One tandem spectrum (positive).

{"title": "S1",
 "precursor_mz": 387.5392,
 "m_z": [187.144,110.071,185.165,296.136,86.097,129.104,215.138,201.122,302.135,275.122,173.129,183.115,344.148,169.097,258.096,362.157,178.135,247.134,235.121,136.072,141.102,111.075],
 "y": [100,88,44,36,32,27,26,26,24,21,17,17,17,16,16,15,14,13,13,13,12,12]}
Small ions: 86.097 C5H12N+. Observed at 175 s.

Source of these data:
Sample origin: Mus musculus
Acquired on: maXis 4G
Study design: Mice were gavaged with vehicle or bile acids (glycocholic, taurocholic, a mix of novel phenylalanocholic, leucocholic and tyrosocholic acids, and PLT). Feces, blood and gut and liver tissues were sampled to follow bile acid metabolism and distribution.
This injection: material: stomach; treatment: glycocholic acid gavage; extract: methanol-water (7:3)
Study: Bile acids gavage experiment
